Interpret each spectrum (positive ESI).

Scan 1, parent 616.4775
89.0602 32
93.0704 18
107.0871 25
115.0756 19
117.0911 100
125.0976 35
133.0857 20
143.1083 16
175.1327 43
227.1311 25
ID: Best ion formula, uncertain: C34H66NO8+. It comes off at 4.6 min.

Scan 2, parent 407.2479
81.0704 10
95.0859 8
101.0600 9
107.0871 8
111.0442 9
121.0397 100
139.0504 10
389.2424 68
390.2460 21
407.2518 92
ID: Small ions: 139.0504 C6H7N2O2+, 111.0442 C6H7O2+, 101.0600 C5H9O2+, 95.0859 C7H11+, 81.0704 C6H9+. It comes off at 4.6 min.

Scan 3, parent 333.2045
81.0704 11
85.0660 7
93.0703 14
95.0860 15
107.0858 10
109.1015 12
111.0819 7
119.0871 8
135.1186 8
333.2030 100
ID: Small ions: 109.1015 C8H13+, 107.0858 C8H11+, 95.0860 C7H11+, 93.0703 C7H9+, 81.0704 C6H9+. It comes off at 4.6 min.

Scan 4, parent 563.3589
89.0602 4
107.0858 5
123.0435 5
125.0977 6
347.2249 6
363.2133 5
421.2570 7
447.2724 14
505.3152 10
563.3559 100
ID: Best ion formula, uncertain: C32H51O8+. This scan alone may not settle the call. It comes off at 4.6 min.

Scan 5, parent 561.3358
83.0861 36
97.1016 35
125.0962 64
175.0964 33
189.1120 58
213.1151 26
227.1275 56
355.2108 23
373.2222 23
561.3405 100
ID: Small ions: 125.0962 C8H13O+, 97.1016 C7H13+, 83.0861 C6H11+. It comes off at 4.6 min.

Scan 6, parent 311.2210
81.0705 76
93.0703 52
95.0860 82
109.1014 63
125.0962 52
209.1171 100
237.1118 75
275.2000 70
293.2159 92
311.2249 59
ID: Losses from the precursor: 2 H2O to 275.2000. Small ions: 125.0962 C8H13O+, 109.1014 C8H13+, 95.0860 C7H11+, 93.0703 C7H9+, 81.0705 C6H9+. It comes off at 4.6 min.

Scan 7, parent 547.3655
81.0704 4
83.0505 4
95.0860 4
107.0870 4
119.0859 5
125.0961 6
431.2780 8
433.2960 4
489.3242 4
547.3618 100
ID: Small ions: 125.0961 C8H13O+, 119.0859 C9H11+, 95.0860 C7H11+, 81.0704 C6H9+. It comes off at 4.6 min.

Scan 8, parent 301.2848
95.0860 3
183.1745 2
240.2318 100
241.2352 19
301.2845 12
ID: Likely lauramidopropyl dimethylamine oxide, CCCCCCCCCCCC(=O)NCCC[N+](C)(C)[O-] or a close isomer (C17H36N2O2, [M+H]+). Likely class: Fatty Acyls. (p = 0.76). It comes off at 4.6 min.
Peaks:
m/z 240.2318 C15H30NO+ loss of C2H7NO
m/z 301.2845 C17H37N2O2+ (precursor)
Candidates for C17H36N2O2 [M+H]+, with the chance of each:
76% lauramidopropyl dimethylamine oxide, CCCCCCCCCCCC(=O)NCCC[N+](C)(C)[O-]
24% something else

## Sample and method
Listed for the study as a whole: Homo sapiens, environmental samples
MS platform: Orbitrap (Q-Exactive)
Preparation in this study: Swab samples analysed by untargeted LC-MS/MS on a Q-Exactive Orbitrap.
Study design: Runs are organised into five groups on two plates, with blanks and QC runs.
This injection: material: swab
MassIVE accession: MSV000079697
